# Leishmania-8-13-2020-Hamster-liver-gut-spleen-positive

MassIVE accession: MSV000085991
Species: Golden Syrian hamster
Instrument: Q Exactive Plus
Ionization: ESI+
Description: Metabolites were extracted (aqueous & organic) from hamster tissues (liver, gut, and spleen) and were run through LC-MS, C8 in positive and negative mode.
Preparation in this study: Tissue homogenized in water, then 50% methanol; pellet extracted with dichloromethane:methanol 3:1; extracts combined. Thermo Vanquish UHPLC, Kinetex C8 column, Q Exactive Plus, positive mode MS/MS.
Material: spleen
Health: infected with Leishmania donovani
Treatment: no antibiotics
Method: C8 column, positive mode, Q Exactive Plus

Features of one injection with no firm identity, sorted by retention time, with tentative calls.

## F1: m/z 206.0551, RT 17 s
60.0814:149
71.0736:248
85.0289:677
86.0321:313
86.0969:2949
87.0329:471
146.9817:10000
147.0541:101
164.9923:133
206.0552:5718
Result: Likely Phosphocholine, C[N+](C)(C)CCOP(=O)([O-])O (C5H14NO4P, [M+Na]+). Likely class: Organic phosphoric acids and derivatives. Estimated probability 0.90.
Assigned peaks: 86.0969 C5H12N+ (loss of H2NaO4P) | 146.9817 C2H5NaO4P+ (loss of C3H9N) | 206.0552 C5H14NNaO4P+ precursor
Structure candidates for C5H14NO4P [M+Na]+, most likely first: 0.90 Phosphocholine, C[N+](C)(C)CCOP(=O)([O-])O | 0.10 other

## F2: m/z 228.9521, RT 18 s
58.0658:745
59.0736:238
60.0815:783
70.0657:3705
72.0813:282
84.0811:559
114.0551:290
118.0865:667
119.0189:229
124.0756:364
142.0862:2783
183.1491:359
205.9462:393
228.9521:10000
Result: No confident match or formula.

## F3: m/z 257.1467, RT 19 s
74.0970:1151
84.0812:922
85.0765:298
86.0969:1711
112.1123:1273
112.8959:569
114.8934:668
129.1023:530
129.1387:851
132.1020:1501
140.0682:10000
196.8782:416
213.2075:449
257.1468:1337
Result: Ion formula probably C10H22N2NaO4+. Likely class: Carboxylic acids and derivatives. This scan alone may not settle the call. Estimated probability 0.82.
Assigned peaks: 74.0970 C4H12N+ (loss of C6H10NNaO4) | 84.0812 C5H10N+ (loss of C5H12NNaO4) | 86.0969 C5H12N+ (loss of C5H10NNaO4) | 112.1123 C7H14N+ (loss of C3H8NNaO4) | 129.1023 C6H13N2O+ (loss of C4H9NaO3) | 129.1387 C7H17N2+ (loss of C3H5NaO4) | 132.1020 C6H14NO2+ (loss of C4H8NNaO2) | 140.0682 C5H11NNaO2+ (loss of C5H11NO2) | 257.1468 C10H22N2NaO4+ precursor

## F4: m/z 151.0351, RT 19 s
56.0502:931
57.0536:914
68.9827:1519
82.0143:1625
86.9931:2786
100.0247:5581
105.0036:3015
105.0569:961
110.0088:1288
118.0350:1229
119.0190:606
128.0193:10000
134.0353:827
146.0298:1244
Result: Probably not a sample metabolite as such: magnesium adduct ion, MgC5H7N2O2+. Estimated probability 0.79.

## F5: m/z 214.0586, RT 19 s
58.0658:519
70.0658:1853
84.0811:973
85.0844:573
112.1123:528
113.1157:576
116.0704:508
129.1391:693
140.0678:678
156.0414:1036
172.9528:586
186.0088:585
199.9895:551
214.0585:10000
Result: Ion formula probably C6H13KN3O3+. This ion alone may not settle the call.

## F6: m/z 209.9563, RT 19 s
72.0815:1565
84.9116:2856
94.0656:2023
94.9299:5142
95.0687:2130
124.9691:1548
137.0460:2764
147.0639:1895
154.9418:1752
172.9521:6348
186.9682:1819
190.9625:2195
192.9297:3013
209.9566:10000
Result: Mass differences fit NH3 to 192.9297.

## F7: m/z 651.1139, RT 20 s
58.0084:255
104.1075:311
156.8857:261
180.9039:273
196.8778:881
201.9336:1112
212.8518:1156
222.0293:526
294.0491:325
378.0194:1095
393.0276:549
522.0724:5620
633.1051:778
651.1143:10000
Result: Mass differences fit H2O to 633.1051, C5H7NO3 to 522.0724. By mass alone: 104.1075 C5H14NO+.

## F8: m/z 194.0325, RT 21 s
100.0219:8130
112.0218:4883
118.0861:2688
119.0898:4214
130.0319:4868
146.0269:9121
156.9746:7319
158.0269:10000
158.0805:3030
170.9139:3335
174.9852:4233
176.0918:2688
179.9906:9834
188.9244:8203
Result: No annotation.

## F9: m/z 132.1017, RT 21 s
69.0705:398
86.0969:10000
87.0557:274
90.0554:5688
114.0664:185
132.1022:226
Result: [M+H]+ of C6H13NO2; a weak lead is Leucine, CC(C)CC(N)C(=O)O or something close to it. Likely class: Carboxylic acids and derivatives. Estimated probability 0.55.
Assigned peaks: 86.0969 C5H12N+ (loss of CH2O2) | 90.0554 C3H8NO2+ (loss of C3H6) | 132.1022 C6H14NO2+ precursor
Structure candidates for C6H13NO2 [M+H]+, most likely first: 0.55 Leucine, CC(C)CC(N)C(=O)O | 0.06 Isoleucine, CCC(C)C(N)C(=O)O | 0.39 other

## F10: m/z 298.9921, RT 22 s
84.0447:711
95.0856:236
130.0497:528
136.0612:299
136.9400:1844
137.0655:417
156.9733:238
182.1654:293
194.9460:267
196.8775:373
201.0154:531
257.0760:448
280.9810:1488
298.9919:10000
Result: Ion formula probably C6H13KO9P+. This scan alone may not settle the call.

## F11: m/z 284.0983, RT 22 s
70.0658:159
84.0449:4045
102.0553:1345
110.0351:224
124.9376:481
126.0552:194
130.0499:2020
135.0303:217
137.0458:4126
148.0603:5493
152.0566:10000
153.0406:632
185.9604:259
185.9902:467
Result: [M+H]+ of C10H13N5O5; best candidate, uncertain: Guanosine, Nc1nc2c(ncn2C2OC(CO)C(O)C2O)c(=O)[nH]1. Estimated probability 0.70.
Assigned peaks: 84.0449 C4H6NO+ | 102.0553 C4H8NO2+ (loss of C6H6N4O3) | 130.0499 C5H8NO3+ (loss of C5H6N4O2) | 148.0603 C5H10NO4+ (loss of C5H4N4O) | 152.0566 C5H6N5O+ (loss of C5H8O4) | 153.0406 C5H5N4O2+ (loss of C5H9NO3)
Structure candidates for C10H13N5O5 [M+H]+, most likely first: 0.70 Guanosine, Nc1nc2c(ncn2C2OC(CO)C(O)C2O)c(=O)[nH]1 | 0.30 other

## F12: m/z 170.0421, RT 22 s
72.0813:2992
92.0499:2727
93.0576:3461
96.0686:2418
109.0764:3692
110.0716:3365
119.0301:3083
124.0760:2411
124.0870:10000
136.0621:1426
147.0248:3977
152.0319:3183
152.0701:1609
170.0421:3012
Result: Ion formula probably C5H9NNaO4+. This scan alone may not settle the call.

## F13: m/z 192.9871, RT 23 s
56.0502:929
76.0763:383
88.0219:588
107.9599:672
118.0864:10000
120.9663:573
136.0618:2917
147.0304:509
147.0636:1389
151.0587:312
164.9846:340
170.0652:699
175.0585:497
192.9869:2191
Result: No confident match or formula.

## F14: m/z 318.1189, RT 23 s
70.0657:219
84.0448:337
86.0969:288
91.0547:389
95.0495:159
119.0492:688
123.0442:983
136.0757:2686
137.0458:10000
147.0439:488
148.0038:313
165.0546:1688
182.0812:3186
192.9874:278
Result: Tentative formulas, best first: C14H24NO3S2+ 0.17.

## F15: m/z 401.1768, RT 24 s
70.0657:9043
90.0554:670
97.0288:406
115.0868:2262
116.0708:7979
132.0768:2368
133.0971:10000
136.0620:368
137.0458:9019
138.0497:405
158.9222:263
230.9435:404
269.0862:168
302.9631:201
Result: By mass alone: 133.0971 C5H13N2O2+, 116.0708 C5H10NO2+, 115.0868 C5H11N2O+, 90.0554 C3H8NO2+, 70.0657 C4H8N+. Tentative formulas, best first: C15H25N6O7+ 0.25.

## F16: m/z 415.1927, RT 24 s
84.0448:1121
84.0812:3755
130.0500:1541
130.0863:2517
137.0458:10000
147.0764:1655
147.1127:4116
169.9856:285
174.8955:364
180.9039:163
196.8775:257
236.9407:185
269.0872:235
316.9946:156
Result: By mass alone: 147.1127 C6H15N2O2+, 147.0764 C5H11N2O3+, 130.0500 C5H8NO3+, 84.0812 C5H10N+, 84.0448 C4H6NO+. Tentative formulas, best first: C16H27N6O7+ 0.17.

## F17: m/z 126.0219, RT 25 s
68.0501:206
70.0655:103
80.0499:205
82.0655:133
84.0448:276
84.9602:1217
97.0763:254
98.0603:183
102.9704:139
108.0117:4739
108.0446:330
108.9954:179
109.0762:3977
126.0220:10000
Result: C2H7NO3S, seen as [M+H]+; assigned to Taurine, NCCS(=O)(=O)O.

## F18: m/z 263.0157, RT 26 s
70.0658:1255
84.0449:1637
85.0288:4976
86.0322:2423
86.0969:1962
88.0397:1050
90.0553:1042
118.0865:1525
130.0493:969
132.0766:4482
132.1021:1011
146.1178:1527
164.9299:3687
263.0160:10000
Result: Reads as inorganic or metal-containing ion. This scan alone may not settle the call. Estimated probability 0.78.

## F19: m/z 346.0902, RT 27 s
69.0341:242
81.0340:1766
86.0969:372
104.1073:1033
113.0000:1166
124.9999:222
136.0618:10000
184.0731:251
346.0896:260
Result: [M+H]+ of C11H16N5O6P; best candidate, uncertain: COP(=O)(O)OC1CC(n2cnc3c(N)ncnc32)OC1CO. Estimated probability 0.68.
Assigned peaks: 81.0340 C5H5O+ | 104.1073 C5H14NO+ | 113.0000 CH6O4P+ | 346.0896 C11H17N5O6P+ precursor
Structure candidates for C11H16N5O6P [M+H]+, most likely first: 0.68 COP(=O)(O)OC1CC(n2cnc3c(N)ncnc32)OC1CO | 0.32 other

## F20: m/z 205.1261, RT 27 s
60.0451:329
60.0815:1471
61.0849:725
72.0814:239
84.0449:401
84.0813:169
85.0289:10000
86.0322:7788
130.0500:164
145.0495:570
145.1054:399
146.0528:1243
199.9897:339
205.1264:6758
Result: Composition C9H18NO4+; not identified further. Likely class: Carboxylic acids and derivatives. What was isolated is the M+1 isotope of that ion. Estimated probability 0.98.

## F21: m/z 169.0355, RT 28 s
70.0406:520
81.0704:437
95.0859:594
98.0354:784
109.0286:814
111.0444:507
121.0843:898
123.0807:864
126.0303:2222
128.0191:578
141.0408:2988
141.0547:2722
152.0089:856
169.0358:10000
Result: [M+H]+ of C5H4N4O3; best candidate, uncertain: Uric acid, O=c1[nH]c(=O)c2[nH]c(O)nc2[nH]1.

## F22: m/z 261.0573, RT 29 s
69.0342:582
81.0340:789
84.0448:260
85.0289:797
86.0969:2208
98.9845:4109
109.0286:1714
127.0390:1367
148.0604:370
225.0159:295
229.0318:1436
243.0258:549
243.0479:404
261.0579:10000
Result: Mass differences fit CH4O to 229.0318. By mass alone: 85.0289 C4H5O2+, 81.0340 C5H5O+, 69.0342 C4H5O+.

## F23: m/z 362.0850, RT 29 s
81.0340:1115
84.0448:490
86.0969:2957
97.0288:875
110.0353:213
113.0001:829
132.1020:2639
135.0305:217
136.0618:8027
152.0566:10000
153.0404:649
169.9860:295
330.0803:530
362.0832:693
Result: Ion formula probably C11H17N5O7P+. Likely class: Purine nucleotides. Estimated probability 0.57.
Assigned peaks: 81.0340 C5H5O+ | 84.0448 C4H6NO+ | 86.0969 C5H12N+ | 97.0288 C5H5O2+ | 113.0001 CH6O4P+ | 132.1020 C6H14NO2+ | 362.0832 C11H17N5O7P+ precursor
Structure candidates for C11H16N5O7P [M+H]+, most likely first: 0.30 COP(=O)(O)OC1C(CO)OC(n2cnc3c(N)ncnc32)C1O | 0.03 COP(=O)(O)OCC1OC(n2cnc3c(N)ncnc32)C(O)C1O | 0.67 other

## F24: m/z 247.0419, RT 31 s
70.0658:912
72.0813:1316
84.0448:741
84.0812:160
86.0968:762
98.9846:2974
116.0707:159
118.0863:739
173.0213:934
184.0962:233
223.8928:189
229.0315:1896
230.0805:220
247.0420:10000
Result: Mass differences fit H2O to 229.0315.

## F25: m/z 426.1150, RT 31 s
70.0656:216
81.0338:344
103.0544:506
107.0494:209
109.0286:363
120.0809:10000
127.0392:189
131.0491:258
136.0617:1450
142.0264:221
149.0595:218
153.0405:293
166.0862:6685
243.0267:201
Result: Tentative formulas, best first: C20H21NNaO8+ 0.71. If right, neutral C20H21NO8, [M+Na]+. Under C20H21NNaO8+: peaks explained: 166.0862 C9H12NO2+, 136.0617 C4H10NO4+, 120.0809 C8H10N+, 103.0544 C8H7+.

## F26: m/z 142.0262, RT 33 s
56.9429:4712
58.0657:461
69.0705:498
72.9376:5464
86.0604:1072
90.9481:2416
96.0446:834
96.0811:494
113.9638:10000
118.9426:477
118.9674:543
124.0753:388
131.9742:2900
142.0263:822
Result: Reads as inorganic or metal-containing ion. Estimated probability 0.80.

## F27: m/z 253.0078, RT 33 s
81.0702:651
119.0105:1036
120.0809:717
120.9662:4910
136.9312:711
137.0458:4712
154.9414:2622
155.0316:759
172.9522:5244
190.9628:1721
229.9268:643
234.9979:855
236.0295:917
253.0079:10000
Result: Mass differences fit H2O to 234.9979, H3PO4 to 155.0316, C5H8O4 to 120.9662.

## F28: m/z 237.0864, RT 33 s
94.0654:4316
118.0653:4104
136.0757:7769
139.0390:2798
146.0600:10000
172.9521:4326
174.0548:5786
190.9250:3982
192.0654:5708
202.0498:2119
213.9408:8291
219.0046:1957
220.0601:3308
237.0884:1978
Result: Likely Formylkynurenine, NC(CC(=O)c1ccccc1NC=O)C(=O)O (C11H12N2O4, [M+H]+). Likely class: Organooxygen compounds. Estimated probability 0.84.
Assigned peaks: 94.0654 C6H8N+ (loss of C5H5NO4) | 118.0653 C8H8N+ (loss of C3H5NO4) | 136.0757 C8H10NO+ (loss of C3H3NO3) | 139.0390 C7H7O3+ (loss of C4H6N2O) | 146.0600 C9H8NO+ (loss of C2H5NO3) | 174.0548 C10H8NO2+ (loss of CH5NO2) | 192.0654 C10H10NO3+ (loss of CH3NO) | 202.0498 C11H8NO3+ (loss of H2O + NH3) | 220.0601 C11H10NO4+ (loss of NH3) | 237.0884 C11H13N2O4+ precursor
Structure candidates for C11H12N2O4 [M+H]+, most likely first: 0.84 Formylkynurenine, NC(CC(=O)c1ccccc1NC=O)C(=O)O | 0.09 4-(2-aminophenyl)-2-formamido-4-oxobutanoic acid, Nc1ccccc1C(=O)CC(NC=O)C(=O)O | 0.07 other

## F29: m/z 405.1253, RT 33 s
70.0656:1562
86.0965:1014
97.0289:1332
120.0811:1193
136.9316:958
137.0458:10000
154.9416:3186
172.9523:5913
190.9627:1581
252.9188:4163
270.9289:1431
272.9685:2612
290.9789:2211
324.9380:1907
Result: By mass alone: 120.0811 C8H10N+, 97.0289 C5H5O2+, 86.0965 C5H12N+, 70.0656 C4H8N+.
